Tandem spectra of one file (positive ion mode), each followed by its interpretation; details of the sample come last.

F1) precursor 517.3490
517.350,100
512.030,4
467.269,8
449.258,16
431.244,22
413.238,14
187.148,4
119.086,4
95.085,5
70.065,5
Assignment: Small ions: 119.086 C9H11+, 95.085 C7H11+, 70.065 C4H8N+. RT 4.5 min.

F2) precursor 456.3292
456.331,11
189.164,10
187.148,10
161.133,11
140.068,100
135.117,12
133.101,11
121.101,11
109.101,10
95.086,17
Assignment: Ion formula probably C25H46NO6+. This scan alone may not settle the call. Much of the strong signal is not assigned to this ion. RT 4.5 min.

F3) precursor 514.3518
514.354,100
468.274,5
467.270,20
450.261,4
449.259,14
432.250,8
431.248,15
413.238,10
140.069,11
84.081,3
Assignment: Ion formula probably C31H48NO5+. This scan alone may not settle the call. RT 4.6 min.

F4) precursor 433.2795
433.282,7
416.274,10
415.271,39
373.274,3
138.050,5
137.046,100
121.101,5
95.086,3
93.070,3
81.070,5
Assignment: Ion formula probably C23H37N4O4+. Estimated probability 0.66. RT 4.6 min.
Peaks: m/z 81.070 C6H9+; m/z 121.101 C9H13+; m/z 137.046 C5H5N4O+; m/z 415.271 C23H35N4O3+ loss of H2O; m/z 433.282 precursor

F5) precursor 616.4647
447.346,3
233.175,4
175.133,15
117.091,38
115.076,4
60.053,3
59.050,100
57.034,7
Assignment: [M+NH4]+ of C30H62O11, probably PPG (10), CC(O)COC(C)COC(C)COC(C)COC(C)COC(C)COC(C)COC(C)COC(C)COC(C)CO. Class: Organooxygen compounds. Estimated probability 0.81. RT 4.6 min.
Ranked candidates for C30H62O11 [M+NH4]+: PPG (10), CC(O)COC(C)COC(C)COC(C)COC(C)COC(C)COC(C)COC(C)COC(C)COC(C)CO: 0.81; CC(O)COC(C)COC(C)COC(C)COC(C)COCC(C)OCC(C)OCC(C)OCC(C)OCC(C)O: 0.06; not listed: 0.13
Peaks: m/z 57.034 C3H5O+; m/z 59.050 C3H7O+; m/z 117.091 C6H13O2+; m/z 175.133 C9H19O3+

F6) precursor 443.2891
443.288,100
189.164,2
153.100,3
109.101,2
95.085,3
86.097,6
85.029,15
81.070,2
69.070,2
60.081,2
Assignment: Likely formula C24H40N2O4 ([M+Na]+, ion C24H40N2NaO4+). Another ion of the same compound would help confirm this. Estimated probability 0.71. RT 4.6 min.
Peaks: m/z 60.081 C3H10N+; m/z 69.070 C5H9+; m/z 81.070 C6H9+; m/z 85.029 C4H5O2+; m/z 86.097 C5H12N+; m/z 95.085 C7H11+; m/z 109.101 C8H13+; m/z 153.100 C6H14N2NaO+; m/z 189.164 C14H21+; m/z 443.288 precursor

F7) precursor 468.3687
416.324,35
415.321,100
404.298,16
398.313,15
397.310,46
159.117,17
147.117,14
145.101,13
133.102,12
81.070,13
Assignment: [M+NH4]+ of C27H46O5, probably trihydroxycholestanoic acid, CC(CCCC(C)C1CCC2C3C(O)CC4CC(O)CCC4(C)C3CC(O)C12C)C(=O)O. Class: Steroids and steroid derivatives. Estimated probability 0.75. RT 4.6 min.
Ranked candidates for C27H46O5 [M+NH4]+: trihydroxycholestanoic acid, CC(CCCC(C)C1CCC2C3C(O)CC4CC(O)CCC4(C)C3CC(O)C12C)C(=O)O: 0.75; CC(CCCC(C)C1CC(O)C2C3C(O)CC4CC(O)CCC4(C)C3CCC12C)C(=O)O: 0.03; not listed: 0.22
Peaks: m/z 81.070 C6H9+; m/z 133.102 C10H13+; m/z 145.101 C11H13+; m/z 147.117 C11H15+; m/z 159.117 C12H15+; m/z 397.310 C27H41O2+ loss of H9NO3; m/z 415.321 C27H43O3+ loss of 2 H2O + NH3

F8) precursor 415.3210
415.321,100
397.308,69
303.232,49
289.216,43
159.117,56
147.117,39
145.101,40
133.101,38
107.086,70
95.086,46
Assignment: Small ions: 159.117 C12H15+, 147.117 C11H15+, 145.101 C11H13+, 133.101 C10H13+, 107.086 C8H11+, 95.086 C7H11+. RT 4.6 min.

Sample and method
Organism: Mus musculus
Instrument: Q Exactive
Sample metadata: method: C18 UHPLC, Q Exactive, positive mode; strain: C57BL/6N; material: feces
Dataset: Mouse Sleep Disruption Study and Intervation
Tags: Sleep Disruption
